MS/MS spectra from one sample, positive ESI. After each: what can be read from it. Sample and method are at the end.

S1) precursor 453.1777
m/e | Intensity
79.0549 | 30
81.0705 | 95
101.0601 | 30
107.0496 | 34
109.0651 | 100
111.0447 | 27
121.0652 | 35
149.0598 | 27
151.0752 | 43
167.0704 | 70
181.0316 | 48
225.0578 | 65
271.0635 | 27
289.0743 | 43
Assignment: Small ions: 121.0652 C8H9O+, 111.0447 C6H7O2+, 109.0651 C7H9O+, 107.0496 C7H7O+, 101.0601 C5H9O2+, 81.0705 C6H9+, 79.0549 C6H7+. Retention time: 2.4 min.

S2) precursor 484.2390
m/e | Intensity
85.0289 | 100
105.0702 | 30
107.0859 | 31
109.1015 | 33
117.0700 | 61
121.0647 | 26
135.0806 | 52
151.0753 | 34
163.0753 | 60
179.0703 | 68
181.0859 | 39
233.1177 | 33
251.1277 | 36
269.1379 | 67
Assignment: Small ions: 135.0806 C9H11O+, 121.0647 C8H9O+, 117.0700 C9H9+, 109.1015 C8H13+, 107.0859 C8H11+, 105.0702 C8H9+, 85.0289 C4H5O2+. Retention time: 2.5 min.

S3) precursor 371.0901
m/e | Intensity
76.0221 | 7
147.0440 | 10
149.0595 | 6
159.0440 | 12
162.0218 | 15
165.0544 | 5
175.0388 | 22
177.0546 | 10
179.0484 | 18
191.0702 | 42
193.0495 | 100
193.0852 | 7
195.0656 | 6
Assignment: Candidate ion formulas, none certain: C18H16ClN4O3+ (score 0.15, explains 91%); C17H16N4O4P+ (score 0.10, explains 91%). Retention time: 2.6 min.

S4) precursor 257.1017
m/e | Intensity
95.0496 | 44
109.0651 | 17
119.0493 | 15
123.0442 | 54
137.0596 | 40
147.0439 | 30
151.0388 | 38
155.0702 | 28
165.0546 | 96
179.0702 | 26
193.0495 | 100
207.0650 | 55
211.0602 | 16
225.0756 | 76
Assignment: Likely formula C12H16O6 ([M+H]+, ion C12H17O6+). Retention time: 2.7 min.
Peak formulas, by exact mass: m/z 95.0496 C6H7O+ (loss of C6H10O5); m/z 109.0651 C7H9O+ (loss of C5H8O5); m/z 119.0493 C8H7O+ (loss of C4H10O5); m/z 123.0442 C7H7O2+ (loss of C5H10O4); m/z 137.0596 C8H9O2+ (loss of C4H8O4); m/z 147.0439 C9H7O2+ (loss of C3H10O4); m/z 151.0388 C8H7O3+ (loss of C4H10O3); m/z 155.0702 C8H11O3+ (loss of C4H6O3); m/z 165.0546 C9H9O3+ (loss of C3H8O3); m/z 179.0702 C10H11O3+ (loss of C2H6O3); m/z 193.0495 C10H9O4+ (loss of C2H8O2); m/z 207.0650 C11H11O4+ (loss of CH6O2); m/z 211.0602 C10H11O5+ (loss of C2H6O); m/z 225.0756 C11H13O5+ (loss of CH4O)

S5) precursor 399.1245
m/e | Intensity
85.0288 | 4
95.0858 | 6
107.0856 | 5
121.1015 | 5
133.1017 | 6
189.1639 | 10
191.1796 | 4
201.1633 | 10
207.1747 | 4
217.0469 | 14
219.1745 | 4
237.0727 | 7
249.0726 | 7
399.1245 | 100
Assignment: Losses from the precursor: C6H10O5 to 237.0727. Small ions: 133.1017 C10H13+, 121.1015 C9H13+, 107.0856 C8H11+, 95.0858 C7H11+, 85.0288 C4H5O2+. Retention time: 2.9 min.

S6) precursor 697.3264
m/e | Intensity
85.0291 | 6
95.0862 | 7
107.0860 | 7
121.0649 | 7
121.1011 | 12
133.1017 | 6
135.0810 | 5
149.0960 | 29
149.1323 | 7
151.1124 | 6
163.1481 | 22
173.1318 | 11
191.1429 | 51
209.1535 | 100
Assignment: Tentative composition C31H53O17+. Retention time: 3.0 min.
Peak formulas, by exact mass: m/z 85.0291 C4H5O2+; m/z 95.0862 C7H11+; m/z 107.0860 C8H11+; m/z 121.0649 C8H9O+; m/z 121.1011 C9H13+; m/z 133.1017 C10H13+; m/z 135.0810 C9H11O+; m/z 149.0960 C10H13O+; m/z 149.1323 C11H17+; m/z 151.1124 C10H15O+; m/z 163.1481 C12H19+; m/z 191.1429 C13H19O+; m/z 209.1535 C13H21O2+

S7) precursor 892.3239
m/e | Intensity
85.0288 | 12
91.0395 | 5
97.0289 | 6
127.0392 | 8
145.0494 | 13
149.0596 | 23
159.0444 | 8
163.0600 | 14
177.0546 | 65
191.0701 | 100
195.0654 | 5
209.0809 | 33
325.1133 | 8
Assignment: Small ions: 127.0392 C6H7O3+, 97.0289 C5H5O2+, 91.0395 C3H7O3+, 85.0288 C4H5O2+. Retention time: 3.0 min.

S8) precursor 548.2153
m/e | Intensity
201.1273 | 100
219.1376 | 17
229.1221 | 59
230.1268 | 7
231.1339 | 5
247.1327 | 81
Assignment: Tentative composition C24H38NO11S+. Another ion of the same compound would help confirm this. Retention time: 3.0 min.
Peak formulas, by exact mass: m/z 201.1273 C14H17O+; m/z 219.1376 C14H19O2+; m/z 229.1221 C15H17O2+; m/z 247.1327 C15H19O3+

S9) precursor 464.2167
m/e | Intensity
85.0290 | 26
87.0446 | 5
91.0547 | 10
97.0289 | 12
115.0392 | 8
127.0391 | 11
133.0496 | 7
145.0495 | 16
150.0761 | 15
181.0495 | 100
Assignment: Small ions: 133.0496 C5H9O4+, 127.0391 C6H7O3+, 115.0392 C5H7O3+, 97.0289 C5H5O2+, 91.0547 C7H7+, 85.0290 C4H5O2+. Retention time: 3.0 min.

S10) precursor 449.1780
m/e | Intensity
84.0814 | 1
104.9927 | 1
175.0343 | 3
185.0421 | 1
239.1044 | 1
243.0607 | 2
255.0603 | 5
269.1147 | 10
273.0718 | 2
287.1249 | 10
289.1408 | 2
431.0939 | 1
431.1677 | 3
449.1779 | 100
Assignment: Losses from the precursor: H2O to 431.1677, C6H12O6 to 269.1147. Small ions: 84.0814 C5H10N+. Retention time: 3.1 min.

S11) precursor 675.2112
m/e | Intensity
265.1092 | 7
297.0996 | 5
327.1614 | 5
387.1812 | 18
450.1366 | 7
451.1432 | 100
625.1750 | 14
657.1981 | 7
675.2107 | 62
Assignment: Candidate ion formulas, none certain: C28H34F3N4O12+ (score 0.47, explains 79%); C30H37F2O15+ (score 0.47, explains 79%). Retention time: 3.2 min.

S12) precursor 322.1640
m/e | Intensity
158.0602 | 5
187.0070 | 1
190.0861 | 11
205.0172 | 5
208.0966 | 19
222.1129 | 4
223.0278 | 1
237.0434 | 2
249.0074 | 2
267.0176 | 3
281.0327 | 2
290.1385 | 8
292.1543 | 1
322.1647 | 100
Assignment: Tentative composition C17H24NO5+. Retention time: 3.2 min.
Peak formulas, by exact mass: m/z 158.0602 C10H8NO+ (loss of C7H16O4); m/z 190.0861 C11H12NO2+ (loss of C6H12O3); m/z 208.0966 C11H14NO3+ (loss of C6H10O2); m/z 222.1129 C12H16NO3+ (loss of C5H8O2); m/z 290.1385 C16H20NO4+ (loss of CH4O); m/z 292.1543 C16H22NO4+ (loss of CH2O); m/z 322.1647 C17H24NO5+ precursor

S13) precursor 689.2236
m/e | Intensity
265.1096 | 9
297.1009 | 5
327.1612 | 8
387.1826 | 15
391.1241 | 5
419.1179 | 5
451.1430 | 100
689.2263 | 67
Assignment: Candidate ion formulas, none certain: C38H33N4O9+ (score 0.11, explains 70%). Retention time: 3.4 min.

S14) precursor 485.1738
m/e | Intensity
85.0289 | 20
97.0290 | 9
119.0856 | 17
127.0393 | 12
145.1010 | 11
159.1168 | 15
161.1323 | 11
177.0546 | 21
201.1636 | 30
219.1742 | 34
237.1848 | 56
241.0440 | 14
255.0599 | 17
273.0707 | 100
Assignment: Small ions: 159.1168 C12H15+, 127.0393 C6H7O3+, 119.0856 C9H11+, 97.0290 C5H5O2+, 85.0289 C4H5O2+. Retention time: 3.5 min.

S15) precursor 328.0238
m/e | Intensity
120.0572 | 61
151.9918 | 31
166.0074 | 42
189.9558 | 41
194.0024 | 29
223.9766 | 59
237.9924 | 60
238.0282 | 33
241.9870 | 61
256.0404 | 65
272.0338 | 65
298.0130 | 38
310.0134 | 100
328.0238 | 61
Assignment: Reads as iron adduct ion (FeC12H16O7+). Retention time: 3.5 min.

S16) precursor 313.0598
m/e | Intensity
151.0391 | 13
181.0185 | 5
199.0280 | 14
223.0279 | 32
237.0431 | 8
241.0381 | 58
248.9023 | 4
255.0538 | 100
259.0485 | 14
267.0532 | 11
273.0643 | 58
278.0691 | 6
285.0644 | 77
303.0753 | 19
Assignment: Likely metal adduct ion. Retention time: 3.5 min.

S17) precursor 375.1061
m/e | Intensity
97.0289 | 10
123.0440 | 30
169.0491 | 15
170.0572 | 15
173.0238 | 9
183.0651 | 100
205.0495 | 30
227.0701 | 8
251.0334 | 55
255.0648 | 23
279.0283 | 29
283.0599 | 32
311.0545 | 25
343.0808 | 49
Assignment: Likely formula C19H18O8 ([M+H]+, ion C19H19O8+). Retention time: 3.8 min.
Peak formulas, by exact mass: m/z 97.0289 C5H5O2+; m/z 123.0440 C7H7O2+; m/z 169.0491 C8H9O4+; m/z 170.0572 C8H10O4+•; m/z 183.0651 C9H11O4+ (loss of C10H8O4); m/z 205.0495 C11H9O4+ (loss of C8H10O4); m/z 227.0701 C14H11O3+ (loss of C5H8O5); m/z 283.0599 C16H11O5+ (loss of C3H8O3)

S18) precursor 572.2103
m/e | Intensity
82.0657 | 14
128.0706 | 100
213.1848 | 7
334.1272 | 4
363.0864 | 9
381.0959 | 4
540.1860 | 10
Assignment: Losses from the precursor: CH4O to 540.1860. Small ions: 128.0706 C6H10NO2+, 82.0657 C5H8N+. Retention time: 3.8 min.

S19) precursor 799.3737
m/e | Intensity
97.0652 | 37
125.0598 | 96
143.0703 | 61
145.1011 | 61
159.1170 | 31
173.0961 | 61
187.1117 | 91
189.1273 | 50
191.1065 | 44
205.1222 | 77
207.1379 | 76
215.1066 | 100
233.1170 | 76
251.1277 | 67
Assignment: Tentative composition C39H59O17+. Another ion of the same compound would help confirm this. Retention time: 3.9 min.
Peak formulas, by exact mass: m/z 97.0652 C6H9O+; m/z 125.0598 C7H9O2+; m/z 143.0703 C7H11O3+; m/z 145.1011 C11H13+; m/z 159.1170 C12H15+; m/z 173.0961 C12H13O+; m/z 187.1117 C13H15O+; m/z 189.1273 C13H17O+; m/z 191.1065 C12H15O2+; m/z 205.1222 C13H17O2+; m/z 207.1379 C13H19O2+; m/z 215.1066 C14H15O2+; m/z 233.1170 C14H17O3+; m/z 251.1277 C14H19O4+

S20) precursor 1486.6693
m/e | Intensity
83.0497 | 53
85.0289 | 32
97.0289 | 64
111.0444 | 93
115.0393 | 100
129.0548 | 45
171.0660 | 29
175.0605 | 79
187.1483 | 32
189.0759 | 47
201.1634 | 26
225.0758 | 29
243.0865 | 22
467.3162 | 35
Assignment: Small ions: 171.0660 C8H11O4+, 129.0548 C6H9O3+, 115.0393 C5H7O3+, 111.0444 C6H7O2+, 97.0289 C5H5O2+, 85.0289 C4H5O2+, 83.0497 C5H7O+. Retention time: 3.9 min.

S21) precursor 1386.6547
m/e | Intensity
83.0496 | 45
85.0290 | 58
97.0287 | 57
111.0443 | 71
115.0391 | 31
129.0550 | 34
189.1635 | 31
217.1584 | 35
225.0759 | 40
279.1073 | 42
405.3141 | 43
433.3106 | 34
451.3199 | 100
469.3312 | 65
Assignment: Small ions: 129.0550 C6H9O3+, 115.0391 C5H7O3+, 111.0443 C6H7O2+, 97.0287 C5H5O2+, 85.0290 C4H5O2+, 83.0496 C5H7O+. Retention time: 3.9 min.

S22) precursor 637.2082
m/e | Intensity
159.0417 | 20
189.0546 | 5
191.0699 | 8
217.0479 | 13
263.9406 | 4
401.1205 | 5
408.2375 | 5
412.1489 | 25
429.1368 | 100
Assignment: Tentative composition C28H38NaO15+. Another ion of the same compound would help confirm this. Retention time: 4.1 min.
Peak formulas, by exact mass: m/z 159.0417 C8H8NaO2+; m/z 189.0546 C11H9O3+; m/z 191.0699 C11H11O3+; m/z 217.0479 C10H10NaO4+; m/z 401.1205 C19H22NaO8+; m/z 429.1368 C17H26NaO11+

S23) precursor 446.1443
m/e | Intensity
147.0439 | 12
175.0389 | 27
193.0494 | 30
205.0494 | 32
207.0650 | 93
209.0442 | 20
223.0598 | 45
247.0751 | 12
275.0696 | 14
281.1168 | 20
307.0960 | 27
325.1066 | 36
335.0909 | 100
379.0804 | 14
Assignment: Likely formula C22H20O9 ([M+NH4]+, ion C22H24NO9+). Retention time: 4.2 min.
Peak formulas, by exact mass: m/z 147.0439 C9H7O2+; m/z 175.0389 C10H7O3+; m/z 193.0494 C10H9O4+; m/z 205.0494 C11H9O4+; m/z 207.0650 C11H11O4+; m/z 209.0442 C10H9O5+; m/z 223.0598 C11H11O5+; m/z 247.0751 C17H11O2+ (loss of C5H13NO7)

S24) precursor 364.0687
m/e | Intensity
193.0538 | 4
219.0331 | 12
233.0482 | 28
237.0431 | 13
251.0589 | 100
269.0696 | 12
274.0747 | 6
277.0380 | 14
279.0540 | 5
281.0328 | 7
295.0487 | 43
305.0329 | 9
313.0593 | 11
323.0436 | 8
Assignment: Candidate ion formulas, none certain: C13H18NO9S+ (score 0.57, explains 95%); C20H11N3NaO3+ (score 0.08, explains 86%). Under C13H18NO9S+: fragment formulas: 323.0436 C11H15O9S+, 305.0329 C11H13O8S+, 295.0487 C10H15O8S+, 281.0328 C9H13O8S+, 279.0540 C10H15O7S+, 277.0380 C10H13O7S+, 274.0747 C11H16NO5S+, 251.0589 C9H15O6S+, 237.0431 C8H13O6S+, 233.0482 C9H13O5S+, 219.0331 C8H11O5S+, 193.0538 C7H13O4S+. Retention time: 4.4 min.

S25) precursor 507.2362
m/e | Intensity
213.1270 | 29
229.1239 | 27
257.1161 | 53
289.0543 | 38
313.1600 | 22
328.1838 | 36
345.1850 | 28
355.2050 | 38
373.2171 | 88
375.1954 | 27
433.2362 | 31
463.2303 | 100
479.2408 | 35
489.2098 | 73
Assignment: Losses from the precursor: C2H2O3 to 433.2362, C5H8O4 to 375.1954, C6H10O5 to 345.1850. Retention time: 4.4 min.

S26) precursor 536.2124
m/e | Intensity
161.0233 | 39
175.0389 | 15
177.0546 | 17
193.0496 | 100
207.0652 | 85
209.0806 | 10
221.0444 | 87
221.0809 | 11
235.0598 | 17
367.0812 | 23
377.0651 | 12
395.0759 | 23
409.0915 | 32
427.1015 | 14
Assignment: Likely formula C26H30O11 ([M+NH4]+, ion C26H34NO11+). Retention time: 4.6 min.
Peak formulas, by exact mass: m/z 161.0233 C9H5O3+; m/z 175.0389 C10H7O3+; m/z 177.0546 C10H9O3+; m/z 193.0496 C10H9O4+; m/z 207.0652 C11H11O4+; m/z 209.0806 C11H13O4+; m/z 221.0444 C11H9O5+; m/z 221.0809 C12H13O4+; m/z 235.0598 C12H11O5+

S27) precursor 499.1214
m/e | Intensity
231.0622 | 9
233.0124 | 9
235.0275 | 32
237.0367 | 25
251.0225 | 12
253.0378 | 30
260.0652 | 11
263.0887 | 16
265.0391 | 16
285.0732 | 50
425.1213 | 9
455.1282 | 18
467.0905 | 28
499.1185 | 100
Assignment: Losses from the precursor: C2H2O3 to 425.1213. Retention time: 4.6 min.

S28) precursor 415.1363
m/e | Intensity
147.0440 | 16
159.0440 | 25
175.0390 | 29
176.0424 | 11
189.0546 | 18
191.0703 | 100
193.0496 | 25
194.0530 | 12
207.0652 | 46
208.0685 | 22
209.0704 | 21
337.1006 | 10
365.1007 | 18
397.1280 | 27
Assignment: Tentative composition C20H24NaO8+. Another ion of the same compound would help confirm this. Retention time: 4.7 min.
Peak formulas, by exact mass: m/z 147.0440 C9H7O2+; m/z 159.0440 C10H7O2+; m/z 175.0390 C10H7O3+; m/z 189.0546 C11H9O3+; m/z 191.0703 C11H11O3+; m/z 193.0496 C10H9O4+; m/z 207.0652 C11H11O4+

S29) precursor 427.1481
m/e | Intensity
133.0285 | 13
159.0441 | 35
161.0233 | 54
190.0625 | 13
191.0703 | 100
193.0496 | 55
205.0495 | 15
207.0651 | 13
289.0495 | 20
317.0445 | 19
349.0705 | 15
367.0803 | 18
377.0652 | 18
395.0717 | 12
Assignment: Reads as calcium adduct ion (CaC15H31O11+). Retention time: 4.7 min.

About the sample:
Sample origin: Stachytarpheta cayennensis
Mass spectrometer: Q Exactive
This injection: method: C18 reverse phase, positive mode, Q Exactive; latitude and longitude as deposited: 21.63 N, 158.04 W; extract: methanol-water (4:1); material: plant
Title: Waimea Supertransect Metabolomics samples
